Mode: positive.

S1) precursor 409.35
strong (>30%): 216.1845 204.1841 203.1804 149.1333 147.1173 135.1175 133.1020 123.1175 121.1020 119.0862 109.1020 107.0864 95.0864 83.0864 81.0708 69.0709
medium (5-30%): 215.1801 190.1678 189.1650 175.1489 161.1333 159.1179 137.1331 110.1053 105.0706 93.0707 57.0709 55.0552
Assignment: Low-mass fragments fit 137.1331 C10H17+, 119.0862 C9H11+, 109.1020 C8H13+, 107.0864 C8H11+, 105.0706 C8H9+, 95.0864 C7H11+, 93.0707 C7H9+, 83.0864 C6H11+, 81.0708 C6H9+, 69.0709 C5H9+, 57.0709 C4H9+, 55.0552 C4H7+. RT = 8.5 min

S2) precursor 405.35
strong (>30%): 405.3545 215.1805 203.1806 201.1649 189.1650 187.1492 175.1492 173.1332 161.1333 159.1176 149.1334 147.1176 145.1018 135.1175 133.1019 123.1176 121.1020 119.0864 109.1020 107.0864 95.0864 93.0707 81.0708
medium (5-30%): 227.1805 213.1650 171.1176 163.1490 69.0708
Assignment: Low-mass fragments fit 171.1176 C13H15+, 119.0864 C9H11+, 109.1020 C8H13+, 107.0864 C8H11+, 95.0864 C7H11+, 93.0707 C7H9+, 81.0708 C6H9+, 69.0708 C5H9+. RT = 8.6 min

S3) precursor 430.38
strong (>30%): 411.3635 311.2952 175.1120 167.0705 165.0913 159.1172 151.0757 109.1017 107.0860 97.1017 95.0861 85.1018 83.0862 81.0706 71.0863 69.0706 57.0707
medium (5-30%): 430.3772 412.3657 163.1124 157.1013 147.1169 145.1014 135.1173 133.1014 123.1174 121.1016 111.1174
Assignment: Low-mass fragments fit 157.1013 C12H13+, 111.1174 C8H15+, 109.1017 C8H13+, 107.0860 C8H11+, 97.1017 C7H13+, 95.0861 C7H11+, 85.1018 C6H13+, 83.0862 C6H11+, 81.0706 C6H9+, 71.0863 C5H11+, 69.0706 C5H9+, 57.0707 C4H9+. RT = 8.7 min

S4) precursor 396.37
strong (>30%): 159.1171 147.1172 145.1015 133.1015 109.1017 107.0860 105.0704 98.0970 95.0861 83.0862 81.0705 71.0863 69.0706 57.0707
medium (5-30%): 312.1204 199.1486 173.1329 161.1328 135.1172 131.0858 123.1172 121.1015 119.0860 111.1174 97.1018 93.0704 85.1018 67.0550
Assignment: Low-mass fragments fit 131.0858 C10H11+, 119.0860 C9H11+, 111.1174 C8H15+, 109.1017 C8H13+, 107.0860 C8H11+, 105.0704 C8H9+, 98.0970 C6H12N+, 97.1018 C7H13+, 95.0861 C7H11+, 93.0704 C7H9+, 85.1018 C6H13+, 83.0862 C6H11+, 81.0705 C6H9+, 71.0863 C5H11+, 69.0706 C5H9+, 67.0550 C5H7+, 57.0707 C4H9+. RT = 8.6 min

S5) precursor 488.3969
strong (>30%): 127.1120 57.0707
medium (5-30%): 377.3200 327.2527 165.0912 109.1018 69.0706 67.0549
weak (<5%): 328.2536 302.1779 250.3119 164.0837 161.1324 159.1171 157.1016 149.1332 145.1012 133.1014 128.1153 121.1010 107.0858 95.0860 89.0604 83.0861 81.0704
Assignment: Low-mass fragments fit 109.1018 C8H13+, 69.0706 C5H9+, 67.0549 C5H7+, 57.0707 C4H9+. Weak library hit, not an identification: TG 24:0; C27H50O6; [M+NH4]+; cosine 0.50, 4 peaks. RT = 8.7 min

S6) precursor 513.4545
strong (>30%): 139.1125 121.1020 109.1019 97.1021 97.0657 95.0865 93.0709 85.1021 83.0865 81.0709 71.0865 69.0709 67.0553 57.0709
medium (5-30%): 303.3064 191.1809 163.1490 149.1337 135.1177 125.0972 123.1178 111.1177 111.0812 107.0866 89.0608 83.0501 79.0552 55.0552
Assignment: Low-mass fragments fit 139.1125 C9H15O+, 125.0972 C8H13O+, 111.1177 C8H15+, 111.0812 C7H11O+, 109.1019 C8H13+, 107.0866 C8H11+, 97.1021 C7H13+, 97.0657 C6H9O+, 95.0865 C7H11+, 93.0709 C7H9+, 89.0608 C4H9O2+, 85.1021 C6H13+, 83.0865 C6H11+, 83.0501 C5H7O+, 81.0709 C6H9+, 79.0552 C6H7+, 71.0865 C5H11+, 69.0709 C5H9+, 67.0553 C5H7+, 57.0709 C4H9+, 55.0552 C4H7+. RT = 8.6 min

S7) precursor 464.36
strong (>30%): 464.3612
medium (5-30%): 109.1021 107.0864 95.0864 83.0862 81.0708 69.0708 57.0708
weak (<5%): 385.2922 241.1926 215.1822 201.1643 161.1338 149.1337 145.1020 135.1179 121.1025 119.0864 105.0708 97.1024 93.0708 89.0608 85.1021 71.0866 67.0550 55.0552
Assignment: Low-mass fragments fit 119.0864 C9H11+, 109.1021 C8H13+, 107.0864 C8H11+, 105.0708 C8H9+, 97.1024 C7H13+, 95.0864 C7H11+, 93.0708 C7H9+, 89.0608 C4H9O2+, 85.1021 C6H13+, 83.0862 C6H11+, 81.0708 C6H9+, 71.0866 C5H11+, 69.0708 C5H9+, 67.0550 C5H7+, 57.0708 C4H9+, 55.0552 C4H7+. Commonly read as 89.0608 (polyethylene glycol unit), though other structures fit. RT = 8.6 min

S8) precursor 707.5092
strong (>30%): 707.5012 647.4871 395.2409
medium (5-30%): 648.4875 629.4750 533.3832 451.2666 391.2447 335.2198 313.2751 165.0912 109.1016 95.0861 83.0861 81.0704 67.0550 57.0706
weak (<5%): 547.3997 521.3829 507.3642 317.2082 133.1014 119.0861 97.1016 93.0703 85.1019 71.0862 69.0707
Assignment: Low-mass fragments fit 109.1016 C8H13+, 95.0861 C7H11+, 83.0861 C6H11+, 81.0704 C6H9+, 67.0550 C5H7+, 57.0706 C4H9+. RT = 8.6 min

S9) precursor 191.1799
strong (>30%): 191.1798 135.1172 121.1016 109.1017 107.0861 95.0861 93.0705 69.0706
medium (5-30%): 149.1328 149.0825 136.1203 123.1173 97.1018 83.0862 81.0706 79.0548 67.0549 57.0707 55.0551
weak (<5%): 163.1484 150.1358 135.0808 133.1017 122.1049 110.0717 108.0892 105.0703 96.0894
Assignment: Low-mass fragments fit 109.1017 C8H13+, 107.0861 C8H11+, 97.1018 C7H13+, 95.0861 C7H11+, 93.0705 C7H9+, 83.0862 C6H11+, 81.0706 C6H9+, 79.0548 C6H7+, 69.0706 C5H9+, 67.0549 C5H7+, 57.0707 C4H9+, 55.0551 C4H7+. RT = 8.6 min

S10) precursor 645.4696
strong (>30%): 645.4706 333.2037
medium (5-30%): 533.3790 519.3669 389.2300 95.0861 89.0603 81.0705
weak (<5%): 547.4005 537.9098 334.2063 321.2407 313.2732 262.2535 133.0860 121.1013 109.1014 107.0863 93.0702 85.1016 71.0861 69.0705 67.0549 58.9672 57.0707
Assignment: Low-mass fragments fit 109.1014 C8H13+, 107.0863 C8H11+, 95.0861 C7H11+, 93.0702 C7H9+, 89.0603 C4H9O2+, 85.1016 C6H13+, 81.0705 C6H9+, 71.0861 C5H11+, 67.0549 C5H7+, 57.0707 C4H9+. Commonly read as 89.0603 (polyethylene glycol unit), though other structures fit. RT = 8.6 min

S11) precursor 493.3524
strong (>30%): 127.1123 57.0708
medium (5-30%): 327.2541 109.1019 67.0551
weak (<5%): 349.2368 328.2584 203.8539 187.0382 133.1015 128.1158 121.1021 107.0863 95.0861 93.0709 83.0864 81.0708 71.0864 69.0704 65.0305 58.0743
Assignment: Low-mass fragments fit 109.1019 C8H13+, 67.0551 C5H7+, 57.0708 C4H9+. RT = 8.7 min

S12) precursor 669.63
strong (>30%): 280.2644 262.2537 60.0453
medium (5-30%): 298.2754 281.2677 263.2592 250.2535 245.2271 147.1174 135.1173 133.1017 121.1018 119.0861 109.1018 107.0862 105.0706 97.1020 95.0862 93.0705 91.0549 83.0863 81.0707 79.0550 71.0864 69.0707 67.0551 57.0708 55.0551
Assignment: Low-mass fragments fit 119.0861 C9H11+, 109.1018 C8H13+, 107.0862 C8H11+, 105.0706 C8H9+, 97.1020 C7H13+, 95.0862 C7H11+, 93.0705 C7H9+, 91.0549 C7H7+, 83.0863 C6H11+, 81.0707 C6H9+, 79.0550 C6H7+, 71.0864 C5H11+, 69.0707 C5H9+, 67.0551 C5H7+, 60.0453 C2H6NO+, 57.0708 C4H9+, 55.0551 C4H7+. RT = 8.7 min

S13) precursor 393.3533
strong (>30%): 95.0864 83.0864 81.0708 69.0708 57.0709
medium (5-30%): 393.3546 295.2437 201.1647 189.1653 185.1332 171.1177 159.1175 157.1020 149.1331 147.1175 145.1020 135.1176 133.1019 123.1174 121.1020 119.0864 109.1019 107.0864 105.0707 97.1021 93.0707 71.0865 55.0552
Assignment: Low-mass fragments fit 171.1177 C13H15+, 157.1020 C12H13+, 119.0864 C9H11+, 109.1019 C8H13+, 107.0864 C8H11+, 105.0707 C8H9+, 97.1021 C7H13+, 95.0864 C7H11+, 93.0707 C7H9+, 83.0864 C6H11+, 81.0708 C6H9+, 71.0865 C5H11+, 69.0708 C5H9+, 57.0709 C4H9+, 55.0552 C4H7+. RT = 8.5 min

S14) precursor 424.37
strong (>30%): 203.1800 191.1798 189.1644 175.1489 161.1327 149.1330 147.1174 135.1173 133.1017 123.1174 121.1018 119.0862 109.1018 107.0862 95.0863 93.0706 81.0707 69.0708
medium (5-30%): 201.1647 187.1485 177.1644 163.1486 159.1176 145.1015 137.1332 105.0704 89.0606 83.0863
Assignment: Low-mass fragments fit 137.1332 C10H17+, 119.0862 C9H11+, 109.1018 C8H13+, 107.0862 C8H11+, 105.0704 C8H9+, 95.0863 C7H11+, 93.0706 C7H9+, 89.0606 C4H9O2+, 83.0863 C6H11+, 81.0707 C6H9+, 69.0708 C5H9+. Commonly read as 89.0606 (polyethylene glycol unit), though other structures fit. RT = 8.7 min

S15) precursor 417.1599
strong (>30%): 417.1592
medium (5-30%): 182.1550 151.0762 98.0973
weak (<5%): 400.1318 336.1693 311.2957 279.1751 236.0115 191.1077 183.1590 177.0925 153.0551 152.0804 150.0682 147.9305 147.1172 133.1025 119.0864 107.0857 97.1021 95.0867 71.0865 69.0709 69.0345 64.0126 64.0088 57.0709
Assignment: Low-mass fragments fit 98.0973 C6H12N+. RT = 8.5 min

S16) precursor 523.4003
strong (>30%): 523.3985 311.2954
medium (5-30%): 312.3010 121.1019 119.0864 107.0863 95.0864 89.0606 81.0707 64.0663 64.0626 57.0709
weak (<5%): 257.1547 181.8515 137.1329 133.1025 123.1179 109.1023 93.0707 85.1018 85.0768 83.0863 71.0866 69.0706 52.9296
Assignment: Low-mass fragments fit 137.1329 C10H17+, 119.0864 C9H11+, 109.1023 C8H13+, 107.0863 C8H11+, 95.0864 C7H11+, 93.0707 C7H9+, 89.0606 C4H9O2+, 85.1018 C6H13+, 85.0768 C4H9N2+, 83.0863 C6H11+, 81.0707 C6H9+, 71.0866 C5H11+, 69.0706 C5H9+, 57.0709 C4H9+. RT = 8.5 min

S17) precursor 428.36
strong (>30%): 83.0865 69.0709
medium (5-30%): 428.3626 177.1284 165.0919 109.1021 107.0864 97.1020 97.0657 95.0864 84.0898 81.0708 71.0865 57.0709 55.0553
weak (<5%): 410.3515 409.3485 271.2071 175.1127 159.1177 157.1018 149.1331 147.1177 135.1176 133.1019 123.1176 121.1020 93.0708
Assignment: Best ion formula, uncertain: C29H47O2+. The selected precursor is its M+1 isotope peak. RT = 8.6 min

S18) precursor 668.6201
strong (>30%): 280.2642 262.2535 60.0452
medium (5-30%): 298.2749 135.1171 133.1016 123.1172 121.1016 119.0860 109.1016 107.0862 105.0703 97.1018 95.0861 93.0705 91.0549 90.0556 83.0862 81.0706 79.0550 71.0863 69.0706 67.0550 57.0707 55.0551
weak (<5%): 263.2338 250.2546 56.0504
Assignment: Low-mass fragments fit 119.0860 C9H11+, 109.1016 C8H13+, 107.0862 C8H11+, 105.0703 C8H9+, 97.1018 C7H13+, 95.0861 C7H11+, 93.0705 C7H9+, 91.0549 C7H7+, 90.0556 C3H8NO2+, 83.0862 C6H11+, 81.0706 C6H9+, 79.0550 C6H7+, 71.0863 C5H11+, 69.0706 C5H9+, 67.0550 C5H7+, 60.0452 C2H6NO+, 57.0707 C4H9+, 55.0551 C4H7+. RT = 8.6 min

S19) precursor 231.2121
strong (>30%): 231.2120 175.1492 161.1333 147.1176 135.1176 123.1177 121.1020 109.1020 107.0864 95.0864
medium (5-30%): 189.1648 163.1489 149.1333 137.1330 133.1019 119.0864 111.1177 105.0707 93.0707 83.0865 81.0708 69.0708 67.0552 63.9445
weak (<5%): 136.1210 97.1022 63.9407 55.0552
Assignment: Low-mass fragments fit 137.1330 C10H17+, 119.0864 C9H11+, 111.1177 C8H15+, 109.1020 C8H13+, 107.0864 C8H11+, 105.0707 C8H9+, 97.1022 C7H13+, 95.0864 C7H11+, 93.0707 C7H9+, 83.0865 C6H11+, 81.0708 C6H9+, 69.0708 C5H9+, 67.0552 C5H7+, 55.0552 C4H7+. RT = 8.5 min

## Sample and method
Organism: Euphorbiaceae
Mass spectrometer: Q-Exactive Plus
Preparation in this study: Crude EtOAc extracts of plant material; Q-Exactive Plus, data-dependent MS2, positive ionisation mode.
Method: Q-Exactive Plus, ddMS2, positive mode
Extract: ethyl acetate
Material: plant crude extract
Setting: New Caledonia
Data set: New Caledonian Euphorbiaceae part1
Tags: euphorbiaceae, new-caledonia
